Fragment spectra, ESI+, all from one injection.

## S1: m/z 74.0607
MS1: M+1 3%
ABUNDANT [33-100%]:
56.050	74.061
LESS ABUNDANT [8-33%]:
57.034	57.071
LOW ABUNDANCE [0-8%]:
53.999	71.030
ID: Best ion formula, uncertain: C3H8NO+. Retention 24.9 min. Collision energy 35.
Peak formulas, by exact mass: 56.050: C3H6N+ loss of H2O | 57.034: C3H5O+ loss of NH3 | 74.061: C3H8NO+ (precursor)
Possible structures for C3H7NO [M+H]+ (probability): 2-aminoprop-2-en-1-ol, C=C(N)CO: 15% | N-Methylacetamide, CNC(C)=O: 11% | Propanamide, CCC(N)=O: 9% | 3-aminoprop-2-en-1-ol, NC=CCO: 8% | Aminoacetone, CC(=O)CN: 7% | other: 50%

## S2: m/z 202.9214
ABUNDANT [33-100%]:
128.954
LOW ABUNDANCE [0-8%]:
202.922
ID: Likely inorganic or metal-containing ion. A better scan would help confirm this. Retention 24.9 min. Collision energy 35.

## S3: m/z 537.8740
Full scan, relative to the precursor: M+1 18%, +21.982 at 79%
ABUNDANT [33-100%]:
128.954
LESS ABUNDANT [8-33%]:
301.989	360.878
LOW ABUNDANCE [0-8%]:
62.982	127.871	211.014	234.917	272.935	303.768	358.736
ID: Likely inorganic or metal-containing ion. Retention 24.9 min. Collision energy 35.

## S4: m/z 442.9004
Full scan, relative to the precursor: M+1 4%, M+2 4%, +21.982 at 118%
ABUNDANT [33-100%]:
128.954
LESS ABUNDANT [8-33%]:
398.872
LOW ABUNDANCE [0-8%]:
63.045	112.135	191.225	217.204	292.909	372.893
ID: Likely inorganic or metal-containing ion. A better scan would help confirm this. Retention 24.9 min. Collision energy 35.

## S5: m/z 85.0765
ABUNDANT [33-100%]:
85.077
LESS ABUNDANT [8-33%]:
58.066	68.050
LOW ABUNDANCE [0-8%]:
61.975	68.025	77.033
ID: Neutral losses: NH3 to 68.050, HCN to 58.066. Retention 25.0 min. Collision energy 35.

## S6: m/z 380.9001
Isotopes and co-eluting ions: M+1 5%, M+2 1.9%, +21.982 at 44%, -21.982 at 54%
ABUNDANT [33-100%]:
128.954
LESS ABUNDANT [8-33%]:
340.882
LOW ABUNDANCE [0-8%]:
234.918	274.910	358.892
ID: Likely inorganic or metal-containing ion. Retention 25.0 min. Collision energy 35.

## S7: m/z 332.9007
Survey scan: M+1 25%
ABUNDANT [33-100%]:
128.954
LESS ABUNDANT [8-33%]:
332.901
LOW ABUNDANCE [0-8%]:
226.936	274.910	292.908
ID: Likely inorganic or metal-containing ion. Retention 25.0 min. Collision energy 35.

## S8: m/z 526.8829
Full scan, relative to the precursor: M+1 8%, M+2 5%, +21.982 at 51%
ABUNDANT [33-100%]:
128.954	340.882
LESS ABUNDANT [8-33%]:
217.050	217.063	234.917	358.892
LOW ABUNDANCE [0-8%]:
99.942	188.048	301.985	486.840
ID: Likely inorganic or metal-containing ion. Retention 25.0 min. Collision energy 35.

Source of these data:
MS platform: Q Exactive
Study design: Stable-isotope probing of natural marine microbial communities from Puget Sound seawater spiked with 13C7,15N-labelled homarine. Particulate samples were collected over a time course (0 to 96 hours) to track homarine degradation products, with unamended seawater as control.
Sample metadata: latitude and longitude as deposited: 48.15 N, 123.01 W; material: marine particulate matter on filter; dose: 90 nM; time: 12 hours; setting: Puget Sound seawater, 8 m depth, summer; method: HILIC positive mode DDA; treatment: 13C7,15N-labelled homarine
Dataset: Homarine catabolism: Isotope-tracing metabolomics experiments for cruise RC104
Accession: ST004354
